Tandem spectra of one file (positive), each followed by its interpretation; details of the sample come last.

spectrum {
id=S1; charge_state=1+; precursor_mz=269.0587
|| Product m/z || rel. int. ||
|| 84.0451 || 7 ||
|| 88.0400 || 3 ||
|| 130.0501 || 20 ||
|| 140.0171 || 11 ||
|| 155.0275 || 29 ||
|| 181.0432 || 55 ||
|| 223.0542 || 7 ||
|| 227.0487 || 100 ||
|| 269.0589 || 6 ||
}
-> Likely formula C11H12N2O4S ([M+H]+, ion C11H13N2O4S+). Estimated probability 0.85. tR 1.4 min.
Peak formulas, by exact mass: 84.0451 C4H6NO+ (loss of C7H7NO3S); 130.0501 C5H8NO3+ (loss of C6H5NOS); 140.0171 C6H6NOS+ (loss of C5H7NO3); 155.0275 C6H7N2OS+ (loss of C5H6O3); 181.0432 C8H9N2OS+ (loss of C3H4O3); 223.0542 C10H11N2O2S+ (loss of CH2O2); 227.0487 C9H11N2O3S+ (loss of C2H2O); 269.0589 C11H13N2O4S+ (precursor)

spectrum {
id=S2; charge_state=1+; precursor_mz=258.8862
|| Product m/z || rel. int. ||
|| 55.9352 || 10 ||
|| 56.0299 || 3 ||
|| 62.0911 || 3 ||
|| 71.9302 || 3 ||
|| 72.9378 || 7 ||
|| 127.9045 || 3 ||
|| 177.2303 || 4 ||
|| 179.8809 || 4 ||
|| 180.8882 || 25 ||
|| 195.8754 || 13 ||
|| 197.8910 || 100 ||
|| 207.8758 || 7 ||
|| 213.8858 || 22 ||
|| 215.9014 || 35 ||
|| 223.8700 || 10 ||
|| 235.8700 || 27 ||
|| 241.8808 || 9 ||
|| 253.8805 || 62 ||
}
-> Reads as inorganic or metal-containing ion. Estimated probability 0.80. tR 12.1 min.

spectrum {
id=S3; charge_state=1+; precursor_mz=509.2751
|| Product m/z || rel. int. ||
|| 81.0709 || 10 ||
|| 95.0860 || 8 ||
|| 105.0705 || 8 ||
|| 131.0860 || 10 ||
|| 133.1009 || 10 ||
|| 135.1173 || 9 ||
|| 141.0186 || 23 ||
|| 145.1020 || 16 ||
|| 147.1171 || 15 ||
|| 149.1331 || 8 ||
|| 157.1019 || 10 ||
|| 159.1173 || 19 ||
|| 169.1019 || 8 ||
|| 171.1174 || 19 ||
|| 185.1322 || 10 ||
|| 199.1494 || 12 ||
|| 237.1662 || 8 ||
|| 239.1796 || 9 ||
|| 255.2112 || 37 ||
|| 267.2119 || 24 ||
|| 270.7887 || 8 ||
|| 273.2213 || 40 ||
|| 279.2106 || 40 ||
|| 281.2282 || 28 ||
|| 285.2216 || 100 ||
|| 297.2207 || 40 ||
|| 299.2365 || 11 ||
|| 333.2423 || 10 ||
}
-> Tentative composition C27H41O9+. Estimated probability 0.80. tR 3.6 min.
Peak formulas, by exact mass: 81.0709 C6H9+; 95.0860 C7H11+; 105.0705 C8H9+; 131.0860 C10H11+; 133.1009 C10H13+; 135.1173 C10H15+; 141.0186 C6H5O4+; 145.1020 C11H13+; 147.1171 C11H15+; 149.1331 C11H17+; 157.1019 C12H13+; 159.1173 C12H15+; 169.1019 C13H13+; 171.1174 C13H15+; 185.1322 C14H17+; 199.1494 C15H19+; 239.1796 C18H23+; 255.2112 C19H27+; 267.2119 C20H27+; 273.2213 C19H29O+; 279.2106 C21H27+; 285.2216 C20H29O+; 333.2423 C21H33O3+ (loss of C6H8O6)

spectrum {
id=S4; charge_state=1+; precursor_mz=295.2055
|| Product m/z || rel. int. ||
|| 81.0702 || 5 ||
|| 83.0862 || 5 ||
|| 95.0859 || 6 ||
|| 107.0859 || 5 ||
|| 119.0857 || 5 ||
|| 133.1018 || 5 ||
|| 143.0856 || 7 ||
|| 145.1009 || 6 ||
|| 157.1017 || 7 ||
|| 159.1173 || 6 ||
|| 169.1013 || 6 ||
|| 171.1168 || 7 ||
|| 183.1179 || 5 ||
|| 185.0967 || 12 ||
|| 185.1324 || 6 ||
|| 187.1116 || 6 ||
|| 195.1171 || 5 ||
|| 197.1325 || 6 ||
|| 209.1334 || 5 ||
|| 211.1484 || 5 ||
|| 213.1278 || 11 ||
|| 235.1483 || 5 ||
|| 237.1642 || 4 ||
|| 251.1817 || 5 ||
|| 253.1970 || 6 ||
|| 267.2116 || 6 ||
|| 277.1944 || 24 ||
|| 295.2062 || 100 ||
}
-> Composition C21H27O+; not identified further. Estimated probability 0.97. tR 3.7 min.
Peak formulas, by exact mass: 81.0702 C6H9+; 83.0862 C6H11+; 95.0859 C7H11+; 107.0859 C8H11+ (loss of C13H16O); 119.0857 C9H11+ (loss of C12H16O); 133.1018 C10H13+ (loss of C11H14O); 143.0856 C11H11+ (loss of C10H16O); 145.1009 C11H13+ (loss of C10H14O); 157.1017 C12H13+ (loss of C9H14O); 159.1173 C12H15+ (loss of C9H12O); 169.1013 C13H13+ (loss of C8H14O); 171.1168 C13H15+ (loss of C8H12O); 183.1179 C14H15+ (loss of C7H12O); 185.0967 C13H13O+ (loss of C8H14); 185.1324 C14H17+ (loss of C7H10O); 187.1116 C13H15O+ (loss of C8H12); 195.1171 C15H15+ (loss of C6H12O); 197.1325 C15H17+ (loss of C6H10O); 209.1334 C16H17+ (loss of C5H10O); 211.1484 C16H19+ (loss of C5H8O); 213.1278 C15H17O+ (loss of C6H10); 235.1483 C18H19+ (loss of C3H8O); 237.1642 C18H21+ (loss of C3H6O); 267.2116 C20H27+ (loss of CO); 295.2062 C21H27O+ (precursor)

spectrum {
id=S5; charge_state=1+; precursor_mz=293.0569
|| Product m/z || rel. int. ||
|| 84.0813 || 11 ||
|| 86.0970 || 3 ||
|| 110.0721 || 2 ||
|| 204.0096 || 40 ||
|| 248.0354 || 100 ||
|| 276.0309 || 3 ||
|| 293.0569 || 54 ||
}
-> [M+Na]+ of C11H14N2O4S, probably 3-(Cystein-S-yl)paracetamol, CC(=O)Nc1ccc(O)c(SCC(N)C(=O)O)c1. Estimated probability 0.74. tR 0.5 min.
Peak formulas, by exact mass: 84.0813 C5H10N+; 204.0096 C8H7NNaO2S+ (loss of C3H7NO2); 248.0354 C10H11NNaO3S+ (loss of CH3NO); 293.0569 C11H14N2NaO4S+ (precursor)
Possible structures for C11H14N2O4S [M+Na]+ (probability): 3-(Cystein-S-yl)paracetamol, CC(=O)Nc1ccc(O)c(SCC(N)C(=O)O)c1 0.74; something else 0.26

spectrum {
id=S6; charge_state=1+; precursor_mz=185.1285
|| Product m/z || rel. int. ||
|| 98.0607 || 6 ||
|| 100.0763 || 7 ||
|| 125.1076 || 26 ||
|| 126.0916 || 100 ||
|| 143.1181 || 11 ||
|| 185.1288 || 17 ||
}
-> [M+H]+ of C9H16N2O2, probably N-[3-(2-oxopyrrolidin-1-yl)propyl]acetamide, CC(=O)NCCCN1CCCC1=O. Estimated probability 0.77. tR 0.6 min.
Peak formulas, by exact mass: 98.0607 C5H8NO+ (loss of C4H9NO); 100.0763 C5H10NO+ (loss of C4H7NO); 125.1076 C7H13N2+ (loss of C2H4O2); 126.0916 C7H12NO+ from *CCCN1CCCC1=O; 143.1181 C7H15N2O+ (loss of C2H2O); 185.1288 C9H17N2O2+ (precursor)
Possible structures for C9H16N2O2 [M+H]+ (probability): N-[3-(2-oxopyrrolidin-1-yl)propyl]acetamide, CC(=O)NCCCN1CCCC1=O 0.77; something else 0.23

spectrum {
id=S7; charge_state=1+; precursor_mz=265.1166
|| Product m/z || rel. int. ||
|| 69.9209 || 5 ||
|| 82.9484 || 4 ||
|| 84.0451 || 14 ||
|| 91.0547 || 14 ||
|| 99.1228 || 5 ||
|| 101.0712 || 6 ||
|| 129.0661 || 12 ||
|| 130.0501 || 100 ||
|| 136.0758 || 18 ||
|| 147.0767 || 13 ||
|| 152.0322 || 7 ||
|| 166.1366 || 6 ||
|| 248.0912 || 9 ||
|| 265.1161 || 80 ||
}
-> Tentative composition C11H18N2NaO4+. Another ion of the same compound would help confirm this. Estimated probability 0.90. tR 1.9 min.
Peak formulas, by exact mass: 84.0451 C4H6NO+ (loss of C7H12NNaO3); 91.0547 C7H7+ (loss of C4H11N2NaO4); 101.0712 C4H9N2O+ (loss of C7H9NaO3); 129.0661 C5H9N2O2+ (loss of C6H9NaO2); 130.0501 C5H8NO3+ (loss of C6H10NNaO); 136.0758 C8H10NO+ (loss of C3H8NNaO3); 147.0767 C5H11N2O3+ (loss of C6H7NaO); 152.0322 C5H7NNaO3+ (loss of C6H11NO); 265.1161 C11H18N2NaO4+ (precursor)

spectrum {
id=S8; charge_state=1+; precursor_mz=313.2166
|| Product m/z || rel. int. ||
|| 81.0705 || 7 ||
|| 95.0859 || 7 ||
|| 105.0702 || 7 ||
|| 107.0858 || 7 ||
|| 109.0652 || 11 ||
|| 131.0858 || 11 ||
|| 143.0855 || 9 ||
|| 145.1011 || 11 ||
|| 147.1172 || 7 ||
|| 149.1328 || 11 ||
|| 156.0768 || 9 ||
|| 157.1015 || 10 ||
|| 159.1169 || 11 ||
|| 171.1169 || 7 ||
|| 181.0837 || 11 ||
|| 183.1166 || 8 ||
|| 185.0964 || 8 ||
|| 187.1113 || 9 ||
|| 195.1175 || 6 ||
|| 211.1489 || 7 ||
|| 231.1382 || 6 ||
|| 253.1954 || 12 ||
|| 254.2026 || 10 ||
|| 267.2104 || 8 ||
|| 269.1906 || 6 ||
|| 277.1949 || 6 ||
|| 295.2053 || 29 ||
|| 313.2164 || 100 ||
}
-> Likely formula C21H32O4 ([M+H-2H2O]+, ion C21H29O2+). Estimated probability 0.78. tR 3.5 min.
Peak formulas, by exact mass: 81.0705 C6H9+; 95.0859 C7H11+; 105.0702 C8H9+; 107.0858 C8H11+; 109.0652 C7H9O+; 131.0858 C10H11+ (loss of C11H18O2); 143.0855 C11H11+ (loss of C10H18O2); 145.1011 C11H13+ (loss of C10H16O2); 147.1172 C11H15+ (loss of C10H14O2); 149.1328 C11H17+ (loss of C10H12O2); 157.1015 C12H13+ (loss of C9H16O2); 159.1169 C12H15+ (loss of C9H14O2); 171.1169 C13H15+ (loss of C8H14O2); 183.1166 C14H15+ (loss of C7H14O2); 185.0964 C13H13O+ (loss of C8H16O); 187.1113 C13H15O+ (loss of C8H14O); 195.1175 C15H15+ (loss of C6H14O2); 211.1489 C16H19+ (loss of C5H10O2); 231.1382 C15H19O2+ (loss of C6H10); 253.1954 C19H25+ (loss of C2H4O2); 254.2026 C19H26+•; 267.2104 C20H27+ (loss of CH2O2); 269.1906 C19H25O+ (loss of C2H4O); 277.1949 C21H25+ (loss of 2 H2O); 313.2164 C21H29O2+ (precursor)
Possible structures for C21H32O4 [M+H-2H2O]+ (probability): CC12CC=CCC1CCC1C2C(O)CC2(C)C1CCC2(O)C(=O)CO 0.08; 17alpha,21-Dihydroxypregnenolone, CC12CCC(O)CC1=CCC1C2CCC2(C)C1CCC2(O)C(=O)CO 0.05; something else 0.87

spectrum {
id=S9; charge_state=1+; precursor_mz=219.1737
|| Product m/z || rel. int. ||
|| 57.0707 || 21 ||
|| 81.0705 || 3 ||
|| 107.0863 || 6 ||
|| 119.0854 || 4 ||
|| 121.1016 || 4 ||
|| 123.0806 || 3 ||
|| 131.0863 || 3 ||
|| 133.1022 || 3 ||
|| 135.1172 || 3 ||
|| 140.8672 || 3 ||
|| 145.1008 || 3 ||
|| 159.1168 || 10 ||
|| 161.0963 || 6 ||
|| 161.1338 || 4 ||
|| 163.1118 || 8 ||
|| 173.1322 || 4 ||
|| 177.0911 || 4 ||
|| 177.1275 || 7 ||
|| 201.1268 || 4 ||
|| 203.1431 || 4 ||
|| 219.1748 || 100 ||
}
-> Tentative composition C15H23O+. This scan alone may not settle the call. Estimated probability 0.90. tR 6.5 min.
Peak formulas, by exact mass: 57.0707 C4H9+ (loss of C11H14O); 81.0705 C6H9+ (loss of C9H14O); 107.0863 C8H11+ (loss of C7H12O); 119.0854 C9H11+ (loss of C6H12O); 121.1016 C9H13+ (loss of C6H10O); 123.0806 C8H11O+ (loss of C7H12); 131.0863 C10H11+ (loss of C5H12O); 133.1022 C10H13+ (loss of C5H10O); 135.1172 C10H15+ (loss of C5H8O); 145.1008 C11H13+ (loss of C4H10O); 159.1168 C12H15+ (loss of C3H8O); 161.0963 C11H13O+ (loss of C4H10); 161.1338 C12H17+ (loss of C3H6O); 163.1118 C11H15O+ (loss of C4H8); 173.1322 C13H17+ (loss of C2H6O); 177.1275 C12H17O+ (loss of C3H6); 203.1431 C14H19O+ (loss of CH4); 219.1748 C15H23O+ (precursor)

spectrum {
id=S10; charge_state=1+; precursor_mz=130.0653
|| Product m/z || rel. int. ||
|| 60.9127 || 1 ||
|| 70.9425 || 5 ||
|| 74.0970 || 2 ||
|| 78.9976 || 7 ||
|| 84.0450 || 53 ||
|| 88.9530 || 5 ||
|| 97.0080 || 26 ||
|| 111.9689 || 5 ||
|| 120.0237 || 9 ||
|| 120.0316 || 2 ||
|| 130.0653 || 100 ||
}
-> Tentative composition C9H8N+. tR 2.2 min.

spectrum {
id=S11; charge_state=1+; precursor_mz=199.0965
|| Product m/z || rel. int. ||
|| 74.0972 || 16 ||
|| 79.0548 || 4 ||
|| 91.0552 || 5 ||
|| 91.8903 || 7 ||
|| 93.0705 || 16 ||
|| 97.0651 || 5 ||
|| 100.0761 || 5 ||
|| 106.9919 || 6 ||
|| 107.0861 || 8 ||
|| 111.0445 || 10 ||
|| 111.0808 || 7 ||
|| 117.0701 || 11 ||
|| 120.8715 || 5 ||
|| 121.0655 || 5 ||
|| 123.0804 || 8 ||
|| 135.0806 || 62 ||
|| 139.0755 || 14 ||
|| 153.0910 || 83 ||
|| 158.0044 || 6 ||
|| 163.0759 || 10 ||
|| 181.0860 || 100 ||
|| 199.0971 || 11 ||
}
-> Likely formula C10H14O4 ([M+H]+, ion C10H15O4+). Estimated probability 0.89. tR 3.0 min.
Peak formulas, by exact mass: 79.0548 C6H7+ (loss of C4H8O4); 91.0552 C7H7+ (loss of C3H8O4); 93.0705 C7H9+ (loss of C3H6O4); 97.0651 C6H9O+ (loss of C4H6O3); 107.0861 C8H11+ (loss of C2H4O4); 111.0445 C6H7O2+ (loss of C4H8O2); 111.0808 C7H11O+ (loss of C3H4O3); 117.0701 C9H9+ (loss of CH6O4); 121.0655 C8H9O+ (loss of C2H6O3); 123.0804 C8H11O+ (loss of C2H4O3); 135.0806 C9H11O+ (loss of CH2O2 + H2O); 139.0755 C8H11O2+ (loss of C2H4O2); 153.0910 C9H13O2+ (loss of CH2O2); 163.0759 C10H11O2+ (loss of 2 H2O); 181.0860 C10H13O3+ (loss of H2O); 199.0971 C10H15O4+ (precursor)

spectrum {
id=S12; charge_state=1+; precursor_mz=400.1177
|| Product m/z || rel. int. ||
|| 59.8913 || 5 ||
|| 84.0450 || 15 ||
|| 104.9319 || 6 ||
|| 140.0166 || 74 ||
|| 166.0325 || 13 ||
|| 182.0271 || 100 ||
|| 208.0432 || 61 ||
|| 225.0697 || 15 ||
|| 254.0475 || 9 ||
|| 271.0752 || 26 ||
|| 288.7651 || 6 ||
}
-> [M+H]+ of C16H21N3O7S, probably CC(=O)Nc1ccc(O)c(SCC(NC(=O)CCC(N)C(=O)O)C(=O)O)c1. Estimated probability 0.76. tR 0.6 min.
Peak formulas, by exact mass: 84.0450 C4H6NO+; 140.0166 C6H6NOS+; 166.0325 C8H8NOS+; 182.0271 C8H8NO2S+ from *Sc1cc(NC(C)=O)ccc1O; 208.0432 C10H10NO2S+ (loss of C6H12N2O5); 225.0697 C10H13N2O2S+ (loss of C6H9NO5); 271.0752 C11H15N2O4S+ from *NC(CSc1cc(NC(C)=O)ccc1O)C(=O)O
Possible structures for C16H21N3O7S [M+H]+ (probability): CC(=O)Nc1ccc(O)c(SCC(NC(=O)CCC(N)C(=O)O)C(=O)O)c1 0.76; something else 0.24

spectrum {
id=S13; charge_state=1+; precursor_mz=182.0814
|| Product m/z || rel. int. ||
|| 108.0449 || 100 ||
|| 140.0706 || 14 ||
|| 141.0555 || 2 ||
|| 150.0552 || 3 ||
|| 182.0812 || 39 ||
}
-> [M+H]+ of C9H11NO3; best candidate, uncertain: N-(4-hydroxy-3-methoxyphenyl)acetamide, COc1cc(NC(C)=O)ccc1O. Estimated probability 0.53. tR 0.5 min.
Peak formulas, by exact mass: 108.0449 C6H6NO+ (loss of C3H6O2); 140.0706 C7H10NO2+ (loss of C2H2O); 182.0812 C9H12NO3+ (precursor)
Possible structures for C9H11NO3 [M+H]+ (probability): N-(4-hydroxy-3-methoxyphenyl)acetamide, COc1cc(NC(C)=O)ccc1O 0.53; N-(3-hydroxy-4-methoxyphenyl)acetamide, COc1ccc(NC(C)=O)cc1O 0.09; something else 0.38

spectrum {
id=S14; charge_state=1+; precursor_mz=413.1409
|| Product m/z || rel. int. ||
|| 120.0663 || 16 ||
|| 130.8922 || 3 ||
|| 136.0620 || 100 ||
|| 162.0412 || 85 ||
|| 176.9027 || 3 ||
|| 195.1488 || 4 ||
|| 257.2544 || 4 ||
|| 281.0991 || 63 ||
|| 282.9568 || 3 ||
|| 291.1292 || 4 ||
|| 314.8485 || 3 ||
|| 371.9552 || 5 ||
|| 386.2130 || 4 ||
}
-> [M+H]+ of C15H20N6O8, probably N6-Threonylcarbamoyladenosine, CC(O)C(NC(=O)Nc1ncnc2c1ncn2C1OC(CO)C(O)C1O)C(=O)O. Estimated probability 0.76. tR 1.8 min.
Peak formulas, by exact mass: 120.0663 C4H10NO3+ from *NC(C(=O)O)C(C)O; 136.0620 C5H6N5+ protonated adenine; 162.0412 C6H4N5O+
Possible structures for C15H20N6O8 [M+H]+ (probability): N6-Threonylcarbamoyladenosine, CC(O)C(NC(=O)Nc1ncnc2c1ncn2C1OC(CO)C(O)C1O)C(=O)O 0.76; something else 0.24

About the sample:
Organism: Homo sapiens
Acquired on: Q Exactive
Preparation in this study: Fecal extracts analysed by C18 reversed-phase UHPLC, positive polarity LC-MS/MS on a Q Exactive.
Run details: method: C18 RP-UHPLC, positive LC-MS/MS, Q Exactive; material: feces; time: day 03
Title: SEED - Hyperbaric Follow-Up Nov 2020
MassIVE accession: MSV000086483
